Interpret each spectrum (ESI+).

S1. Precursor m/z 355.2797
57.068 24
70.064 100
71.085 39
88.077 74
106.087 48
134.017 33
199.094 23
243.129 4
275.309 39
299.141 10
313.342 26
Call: By mass alone: 106.087 C4H12NO2+, 88.077 C4H10NO+, 71.085 C5H11+, 70.064 C4H8N+, 57.068 C4H9+. Commonly read as 70.064 (proline immonium), though other structures fit. No formula scored well. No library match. Observed at 258 s.

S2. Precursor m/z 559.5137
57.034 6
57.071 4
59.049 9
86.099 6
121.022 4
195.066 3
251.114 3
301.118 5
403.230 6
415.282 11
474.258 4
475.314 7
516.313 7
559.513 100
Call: By mass alone: 59.049 C3H7O+, 57.071 C4H9+, 57.034 C3H5O+. No formula scored well. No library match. Observed at 259 s.

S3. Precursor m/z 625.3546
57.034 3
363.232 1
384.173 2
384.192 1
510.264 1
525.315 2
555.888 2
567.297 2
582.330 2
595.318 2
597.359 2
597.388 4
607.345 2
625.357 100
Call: Neutral losses: H2O to 607.345, CO to 597.359. By mass alone: 57.034 C3H5O+. No formula scored well. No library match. Observed at 260 s.

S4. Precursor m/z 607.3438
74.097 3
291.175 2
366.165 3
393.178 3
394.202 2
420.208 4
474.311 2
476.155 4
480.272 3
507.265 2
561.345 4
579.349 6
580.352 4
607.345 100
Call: Neutral losses: CO to 579.349. By mass alone: 74.097 C4H12N+. No formula scored well. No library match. Observed at 260 s.

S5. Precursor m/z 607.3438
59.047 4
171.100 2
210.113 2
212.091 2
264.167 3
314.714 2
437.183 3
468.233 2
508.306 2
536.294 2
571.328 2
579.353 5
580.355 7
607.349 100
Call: Neutral losses: CO to 579.353, 2 H2O to 571.328. By mass alone: 59.047 C3H7O+. No formula scored well. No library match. Observed at 261 s.

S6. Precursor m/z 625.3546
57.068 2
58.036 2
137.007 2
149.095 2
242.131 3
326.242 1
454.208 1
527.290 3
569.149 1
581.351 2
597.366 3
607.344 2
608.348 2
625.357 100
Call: Neutral losses: H2O to 607.344, CO to 597.366. Candidate ion formulas, none certain: C40H47F2N2O2+, score 0.90; C34H49N4O7+, score 0.10. Top candidate: [M+H]+ of C40H46F2N2O2. If C40H47F2N2O2+: assigned ions: 607.344 C40H45F2N2O+, 597.366 C39H47F2N2O+, 242.131 C16H17FN+, 149.095 C10H13O+, 57.068 C4H9+. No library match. Observed at 262 s.

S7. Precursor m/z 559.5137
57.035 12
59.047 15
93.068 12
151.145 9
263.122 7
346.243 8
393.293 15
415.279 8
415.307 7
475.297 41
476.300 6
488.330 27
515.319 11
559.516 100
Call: By mass alone: 59.047 C3H7O+. No formula scored well. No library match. Observed at 262 s.

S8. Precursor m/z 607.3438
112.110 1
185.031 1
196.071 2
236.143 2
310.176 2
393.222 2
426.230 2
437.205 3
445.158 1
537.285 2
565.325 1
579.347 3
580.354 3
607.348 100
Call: Neutral losses: CO to 579.347. No formula scored well. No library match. Observed at 263 s.

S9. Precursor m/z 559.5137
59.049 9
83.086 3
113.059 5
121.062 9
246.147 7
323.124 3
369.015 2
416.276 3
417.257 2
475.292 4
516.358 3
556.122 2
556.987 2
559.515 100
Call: By mass alone: 83.086 C6H11+, 59.049 C3H7O+. No formula scored well. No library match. Observed at 263 s.

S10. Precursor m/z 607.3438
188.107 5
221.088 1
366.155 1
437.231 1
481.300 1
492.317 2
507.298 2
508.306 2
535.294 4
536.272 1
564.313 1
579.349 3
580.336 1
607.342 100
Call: Neutral losses: HCN to 580.336, CO to 579.349. No formula scored well. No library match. Observed at 264 s.

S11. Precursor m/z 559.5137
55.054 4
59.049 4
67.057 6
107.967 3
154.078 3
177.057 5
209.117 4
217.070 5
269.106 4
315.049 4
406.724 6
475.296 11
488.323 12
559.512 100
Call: By mass alone: 59.049 C3H7O+, 55.054 C4H7+. No formula scored well. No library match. Observed at 264 s.

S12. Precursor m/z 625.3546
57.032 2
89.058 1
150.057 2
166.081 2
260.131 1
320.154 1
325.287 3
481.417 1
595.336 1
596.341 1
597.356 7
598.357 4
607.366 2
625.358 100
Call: Neutral losses: CO to 597.356. By mass alone: 89.058 C4H9O2+, 57.032 C3H5O+. Commonly read as 89.058 (polyethylene glycol unit), though other structures fit. No formula scored well. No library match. Observed at 265 s.

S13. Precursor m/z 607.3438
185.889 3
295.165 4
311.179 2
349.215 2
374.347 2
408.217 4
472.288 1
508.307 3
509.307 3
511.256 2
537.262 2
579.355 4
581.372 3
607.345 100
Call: Neutral losses: CO to 579.355. No formula scored well. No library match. Observed at 265 s.

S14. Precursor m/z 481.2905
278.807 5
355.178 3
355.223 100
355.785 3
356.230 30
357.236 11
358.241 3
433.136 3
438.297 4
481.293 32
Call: Ion C28H42NaO5+, likely [M+Na]+ of C28H42O5; structure open. This scan alone may not settle the call. Observed at 266 s.
Peak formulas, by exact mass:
  481.293: C28H42NaO5+ precursor
  357.236: C21H34NaO3+ loss of C7H8O2
Candidates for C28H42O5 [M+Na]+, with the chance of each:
  Chaxine B, CC(C)C(C)C=CC(C)C1CCC2C(=CC(=O)OC3(C)CCC(O)CC3=O)C(=O)CCC21C (0.29)
  not listed (0.71)

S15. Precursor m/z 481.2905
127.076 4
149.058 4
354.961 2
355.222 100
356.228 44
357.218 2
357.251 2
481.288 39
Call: Best ion formula, uncertain: C28H42NaO5+. Class: Prenol lipids. Observed at 266 s.
Peak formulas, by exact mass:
  481.288: C28H42NaO5+ precursor
  127.076: C7H11O2+
Candidates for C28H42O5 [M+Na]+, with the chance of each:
  Chaxine B, CC(C)C(C)C=CC(C)C1CCC2C(=CC(=O)OC3(C)CCC(O)CC3=O)C(=O)CCC21C (0.13)
  not listed (0.87)

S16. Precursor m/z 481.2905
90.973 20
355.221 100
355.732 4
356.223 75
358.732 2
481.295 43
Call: Ion C28H42NaO5+, likely [M+Na]+ of C28H42O5; structure open. Class: Prenol lipids. This scan alone may not settle the call. Observed at 267 s.
Candidates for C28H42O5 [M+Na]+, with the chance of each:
  Chaxine B, CC(C)C(C)C=CC(C)C1CCC2C(=CC(=O)OC3(C)CCC(O)CC3=O)C(=O)CCC21C (0.29)
  CC(C)C(C)C=CC(C)C1CCC2C(=CC(=O)OC3CCC(C)(O)C(=O)C3)C(=O)CCC21C (0.04)
  not listed (0.67)

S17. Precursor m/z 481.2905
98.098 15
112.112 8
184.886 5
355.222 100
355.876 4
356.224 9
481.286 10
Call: Ion C28H42NaO5+, likely [M+Na]+ of C28H42O5; structure open. Class: Prenol lipids. This scan alone may not settle the call. Observed at 267 s.
Candidates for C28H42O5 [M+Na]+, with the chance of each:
  Chaxine B, CC(C)C(C)C=CC(C)C1CCC2C(=CC(=O)OC3(C)CCC(O)CC3=O)C(=O)CCC21C (0.29)
  CC(C)C(C)C=CC(C)C1CCC2C(=CC(=O)OC3CCC(C)(O)C(=O)C3)C(=O)CCC21C (0.04)
  not listed (0.67)

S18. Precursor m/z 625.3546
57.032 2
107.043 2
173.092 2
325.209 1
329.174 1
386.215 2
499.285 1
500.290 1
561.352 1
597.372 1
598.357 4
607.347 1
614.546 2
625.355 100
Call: Neutral losses: H2O to 607.347. By mass alone: 57.032 C3H5O+. No formula scored well. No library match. Observed at 268 s.

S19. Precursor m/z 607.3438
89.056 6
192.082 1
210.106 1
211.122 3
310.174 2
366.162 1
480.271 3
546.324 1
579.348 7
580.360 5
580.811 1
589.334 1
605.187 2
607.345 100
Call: Neutral losses: H2O to 589.334, CO to 579.348. No formula scored well. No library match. Observed at 268 s.

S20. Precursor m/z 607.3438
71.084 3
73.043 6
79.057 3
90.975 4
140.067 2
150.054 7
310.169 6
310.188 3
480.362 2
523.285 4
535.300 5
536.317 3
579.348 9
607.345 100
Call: Neutral losses: CO to 579.348. By mass alone: 71.084 C5H11+. No formula scored well. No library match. Observed at 269 s.

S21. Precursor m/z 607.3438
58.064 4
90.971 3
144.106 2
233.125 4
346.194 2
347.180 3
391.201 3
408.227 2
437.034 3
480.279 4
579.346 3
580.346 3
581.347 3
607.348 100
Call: Neutral losses: CO to 579.346. By mass alone: 58.064 C3H8N+. No formula scored well. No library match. Observed at 269 s.

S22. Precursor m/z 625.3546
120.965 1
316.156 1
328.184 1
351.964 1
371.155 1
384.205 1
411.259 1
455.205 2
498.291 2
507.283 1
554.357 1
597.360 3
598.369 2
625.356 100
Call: Neutral losses: CO to 597.360. No formula scored well. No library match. Observed at 270 s.

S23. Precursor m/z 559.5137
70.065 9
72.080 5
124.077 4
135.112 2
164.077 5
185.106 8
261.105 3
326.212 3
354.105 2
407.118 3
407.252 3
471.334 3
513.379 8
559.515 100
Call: By mass alone: 72.080 C4H10N+, 70.065 C4H8N+. Commonly read as 70.065 (proline immonium), though other structures fit. No formula scored well. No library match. Observed at 270 s.

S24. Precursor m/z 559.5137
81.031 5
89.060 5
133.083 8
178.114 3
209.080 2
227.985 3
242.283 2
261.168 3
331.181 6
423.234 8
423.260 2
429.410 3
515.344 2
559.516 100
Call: By mass alone: 89.060 C4H9O2+. Commonly read as 89.060 (polyethylene glycol unit), though other structures fit. No formula scored well. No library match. Observed at 271 s.

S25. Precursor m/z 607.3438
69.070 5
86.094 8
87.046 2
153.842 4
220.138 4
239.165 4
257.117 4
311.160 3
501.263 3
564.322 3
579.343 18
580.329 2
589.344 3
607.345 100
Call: Neutral losses: HCN to 580.329. By mass alone: 69.070 C5H9+. No formula scored well. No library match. Observed at 272 s.

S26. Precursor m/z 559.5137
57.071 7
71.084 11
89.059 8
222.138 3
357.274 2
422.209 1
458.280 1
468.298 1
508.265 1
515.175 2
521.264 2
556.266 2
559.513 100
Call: By mass alone: 89.059 C4H9O2+, 71.084 C5H11+, 57.071 C4H9+. Commonly read as 89.059 (polyethylene glycol unit), though other structures fit. Candidate ion formulas, none certain: C36H67N2O2+, score 0.09. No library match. Observed at 273 s.

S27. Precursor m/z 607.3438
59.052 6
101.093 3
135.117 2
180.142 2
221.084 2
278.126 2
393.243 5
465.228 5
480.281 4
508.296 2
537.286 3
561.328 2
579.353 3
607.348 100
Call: Neutral losses: CO to 579.353. No formula scored well. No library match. Observed at 273 s.

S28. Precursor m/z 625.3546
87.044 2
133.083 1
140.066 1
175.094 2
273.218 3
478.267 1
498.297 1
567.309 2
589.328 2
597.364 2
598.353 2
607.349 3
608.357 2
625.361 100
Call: Neutral losses: H2O to 607.349, CO to 597.364. By mass alone: 87.044 C4H7O2+. No formula scored well. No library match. Observed at 275 s.

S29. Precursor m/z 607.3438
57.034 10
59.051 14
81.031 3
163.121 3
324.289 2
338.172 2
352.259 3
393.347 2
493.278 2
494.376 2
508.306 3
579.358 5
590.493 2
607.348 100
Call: By mass alone: 59.051 C3H7O+, 57.034 C3H5O+. No formula scored well. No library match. Observed at 275 s.

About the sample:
Listed for the study as a whole: Scopulariopsis sp, Beauveria sp.
Instrument: 6545 Quadrupole Time-of-Flight
Preparation in this study: Fungal cultures on agar, extracted with ethyl acetate, analysed by LC-MS/MS on a 6545 Q-TOF (positive mode) for GNPS networking.
This injection: extract: ethyl acetate; strain: CMB-F333; material: fungal culture extract
Data set: FISH LIBRARY Lipodepsipeptides
